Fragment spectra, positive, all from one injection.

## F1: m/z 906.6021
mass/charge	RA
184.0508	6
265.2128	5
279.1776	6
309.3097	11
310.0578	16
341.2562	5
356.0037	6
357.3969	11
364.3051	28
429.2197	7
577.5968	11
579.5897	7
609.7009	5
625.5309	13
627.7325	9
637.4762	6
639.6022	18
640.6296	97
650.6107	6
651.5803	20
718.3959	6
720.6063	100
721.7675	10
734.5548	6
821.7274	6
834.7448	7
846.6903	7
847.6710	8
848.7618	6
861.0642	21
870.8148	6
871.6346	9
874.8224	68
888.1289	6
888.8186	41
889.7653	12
Ion formula probably C47H89NO13P+. Another ion of the same compound would help confirm this. Estimated probability 0.81. It comes off at 53.0 min.
Annotated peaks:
279.1776: C13H27O6+
364.3051: C19H42NO5+
579.5897: C42H75+
625.5309: C38H74O4P+
637.4762: C34H70O8P+
651.5803: C41H80O3P+
734.5548: C43H76NO8+ loss of C4H13O5P

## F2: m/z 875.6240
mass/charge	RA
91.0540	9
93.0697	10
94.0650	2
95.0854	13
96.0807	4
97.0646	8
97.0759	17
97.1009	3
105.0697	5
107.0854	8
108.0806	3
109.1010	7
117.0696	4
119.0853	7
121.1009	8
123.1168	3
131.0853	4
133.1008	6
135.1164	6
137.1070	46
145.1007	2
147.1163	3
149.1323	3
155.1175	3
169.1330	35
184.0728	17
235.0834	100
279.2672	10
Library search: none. No confident formula. Fragments with one fitting formula: 137.1070 C8H13N2+, 135.1164 C10H15+, 133.1008 C10H13+, 121.1009 C9H13+, 119.0853 C9H11+, 109.1010 C8H13+, 107.0854 C8H11+, 105.0697 C8H9+, 97.0759 C5H9N2+, 95.0854 C7H11+, 93.0697 C7H9+, 91.0540 C7H7+. It comes off at 53.0 min.

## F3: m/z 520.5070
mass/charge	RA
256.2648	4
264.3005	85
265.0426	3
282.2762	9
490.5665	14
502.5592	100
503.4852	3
Composition C34H66NO2+; not identified further. A better scan would help confirm this. Some main peaks are unassigned, so the spectrum may be mixed. It comes off at 53.8 min.

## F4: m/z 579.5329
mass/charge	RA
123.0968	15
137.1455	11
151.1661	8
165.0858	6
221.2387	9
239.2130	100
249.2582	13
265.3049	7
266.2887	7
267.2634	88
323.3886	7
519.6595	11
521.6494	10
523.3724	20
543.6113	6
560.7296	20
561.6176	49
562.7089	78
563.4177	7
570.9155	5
Composition C37H71O4+; not identified further. A better scan would help confirm this. It comes off at 53.8 min.

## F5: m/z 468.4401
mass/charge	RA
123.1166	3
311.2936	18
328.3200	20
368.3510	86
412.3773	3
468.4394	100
Ion formula probably C29H58NO3+. Estimated probability 0.60. It comes off at 52.8 min.
Candidates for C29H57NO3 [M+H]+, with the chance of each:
0.40 CCCCCCCCCCCCCCCCCC(=O)OCCN1C(C)(C)CC(O)CC1(C)C
0.60 none of these
Annotated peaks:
311.2936: C20H39O2+ loss of C9H19NO
328.3200: C20H42NO2+ loss of C9H16O
368.3510: C23H46NO2+ loss of C6H12O
468.4394: C29H58NO3+ precursor

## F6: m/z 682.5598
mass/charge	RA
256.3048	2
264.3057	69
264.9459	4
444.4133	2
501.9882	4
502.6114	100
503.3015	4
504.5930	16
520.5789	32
Composition C40H76NO7+; not identified further. A better scan would help confirm this. Some main peaks are unassigned, so the spectrum may be mixed. It comes off at 53.7 min.

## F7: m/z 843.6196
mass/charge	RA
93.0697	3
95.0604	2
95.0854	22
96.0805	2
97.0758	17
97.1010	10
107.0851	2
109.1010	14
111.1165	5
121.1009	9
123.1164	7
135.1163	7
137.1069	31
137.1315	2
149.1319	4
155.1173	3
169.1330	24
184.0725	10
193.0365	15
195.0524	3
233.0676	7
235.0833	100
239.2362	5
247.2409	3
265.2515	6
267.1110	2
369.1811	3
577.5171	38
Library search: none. No confident formula. Fragments with one fitting formula: 137.1069 C8H13N2+, 135.1163 C10H15+, 123.1164 C9H15+, 121.1009 C9H13+, 109.1010 C8H13+, 97.1010 C7H13+, 97.0758 C5H9N2+, 95.0854 C7H11+. It comes off at 53.4 min.

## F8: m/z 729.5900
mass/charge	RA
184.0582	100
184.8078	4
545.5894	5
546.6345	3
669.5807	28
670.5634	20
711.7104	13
Ion formula probably C41H82N2O6P+. A better scan would help confirm this. Some main peaks are unassigned, so the spectrum may be mixed. It comes off at 53.1 min.

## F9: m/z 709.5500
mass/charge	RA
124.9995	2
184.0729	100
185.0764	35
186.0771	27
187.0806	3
Tentatively the lipid PC 29:0 (C37H74NO8P, [M+NH4]+). A better scan would help confirm this. Estimated probability 0.66. It comes off at 53.0 min.
Annotated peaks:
184.0729: C5H15NO4P+
186.0771: C8H12NO4+

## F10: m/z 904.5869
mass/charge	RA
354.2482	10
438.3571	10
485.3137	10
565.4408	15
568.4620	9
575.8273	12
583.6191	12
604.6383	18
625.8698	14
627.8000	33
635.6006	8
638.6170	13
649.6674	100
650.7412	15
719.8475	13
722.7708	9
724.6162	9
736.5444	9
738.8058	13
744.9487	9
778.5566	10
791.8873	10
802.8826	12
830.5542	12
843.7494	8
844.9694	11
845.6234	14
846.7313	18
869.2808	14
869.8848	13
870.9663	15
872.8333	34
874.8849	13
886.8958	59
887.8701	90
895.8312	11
Ion formula probably C47H87NO13P+. Some main peaks are unassigned, so the spectrum may be mixed. It comes off at 52.6 min.

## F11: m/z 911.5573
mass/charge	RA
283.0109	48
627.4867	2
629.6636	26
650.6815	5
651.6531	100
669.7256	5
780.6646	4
Ion formula probably C47H85NaO13P+. Some main peaks are unassigned, so the spectrum may be mixed. It comes off at 53.1 min.

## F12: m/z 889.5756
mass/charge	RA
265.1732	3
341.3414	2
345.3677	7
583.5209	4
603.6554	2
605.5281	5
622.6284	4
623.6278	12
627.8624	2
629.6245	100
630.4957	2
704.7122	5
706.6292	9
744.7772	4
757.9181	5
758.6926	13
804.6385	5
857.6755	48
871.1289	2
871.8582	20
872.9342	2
Likely the lipid PI 38:3 (C47H85O13P, [M+H]+). A better scan would help confirm this. Estimated probability 0.83. It comes off at 53.1 min.
Annotated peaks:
583.5209: C36H72O3P+
605.5281: C35H74O5P+
629.6245: C43H81O2+

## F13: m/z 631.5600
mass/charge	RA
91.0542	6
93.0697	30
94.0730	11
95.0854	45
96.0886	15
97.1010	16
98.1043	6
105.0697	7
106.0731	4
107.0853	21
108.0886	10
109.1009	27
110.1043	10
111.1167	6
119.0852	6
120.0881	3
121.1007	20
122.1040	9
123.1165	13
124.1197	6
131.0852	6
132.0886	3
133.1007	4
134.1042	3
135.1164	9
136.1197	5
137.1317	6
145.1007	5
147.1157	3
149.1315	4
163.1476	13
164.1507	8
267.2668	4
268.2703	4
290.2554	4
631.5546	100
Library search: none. Formula candidates: C36H75N2O6+, score 0.78. If C36H75N2O6+: peaks explained: 267.2668 C18H35O+, 163.1476 C12H19+, 149.1315 C11H17+, 147.1157 C11H15+, 145.1007 C11H13+, 137.1317 C10H17+, 135.1164 C10H15+, 133.1007 C10H13+, 131.0852 C10H11+, 123.1165 C9H15+, 121.1007 C9H13+, 119.0852 C9H11+, 111.1167 C8H15+, 109.1009 C8H13+, 107.0853 C8H11+, 105.0697 C8H9+, 97.1010 C7H13+, 95.0854 C7H11+, 93.0697 C7H9+, 91.0542 C7H7+. It comes off at 53.1 min.

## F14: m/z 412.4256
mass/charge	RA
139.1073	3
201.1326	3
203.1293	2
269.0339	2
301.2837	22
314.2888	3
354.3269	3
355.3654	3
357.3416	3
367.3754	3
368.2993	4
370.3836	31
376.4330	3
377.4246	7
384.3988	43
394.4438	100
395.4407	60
Ion formula probably C25H54N3O+. A better scan would help confirm this. Some main peaks are unassigned, so the spectrum may be mixed. It comes off at 53.3 min.

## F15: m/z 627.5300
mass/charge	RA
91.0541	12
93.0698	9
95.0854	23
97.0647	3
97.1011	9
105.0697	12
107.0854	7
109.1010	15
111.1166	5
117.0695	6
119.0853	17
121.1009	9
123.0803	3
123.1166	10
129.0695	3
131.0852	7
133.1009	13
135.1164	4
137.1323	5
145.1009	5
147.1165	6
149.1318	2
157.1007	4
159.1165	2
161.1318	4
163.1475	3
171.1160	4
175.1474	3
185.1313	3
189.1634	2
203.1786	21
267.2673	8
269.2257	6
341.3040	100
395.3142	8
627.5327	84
Ion formula probably C41H71O4+. It comes off at 53.0 min.
Annotated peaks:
91.0541: C7H7+
93.0698: C7H9+
95.0854: C7H11+
97.1011: C7H13+
105.0697: C8H9+
107.0854: C8H11+
109.1010: C8H13+
111.1166: C8H15+
117.0695: C9H9+
119.0853: C9H11+
121.1009: C9H13+
123.1166: C9H15+
131.0852: C10H11+
133.1009: C10H13+
137.1323: C10H17+
145.1009: C11H13+
147.1165: C11H15+
157.1007: C12H13+
203.1786: C15H23+
267.2673: C18H35O+
269.2257: C20H29+
341.3040: C21H41O3+
395.3142: C24H43O4+
627.5327: C41H71O4+ precursor

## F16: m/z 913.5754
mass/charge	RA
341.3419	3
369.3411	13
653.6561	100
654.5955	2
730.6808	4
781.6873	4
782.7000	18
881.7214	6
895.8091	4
Ion C49H86O13P+, likely [M+H]+ of C49H85O13P; structure open. Likely class: Glycerophospholipids. A better scan would help confirm this. Estimated probability 0.91. It comes off at 52.5 min.

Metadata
Sample origin: Homo sapiens
MS platform: LTQ Orbitrap Velos
Time: 24 h
Method: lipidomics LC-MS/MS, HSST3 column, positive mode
Treatment: icMERS-CoV infection
Material: primary lung fibroblasts
Project: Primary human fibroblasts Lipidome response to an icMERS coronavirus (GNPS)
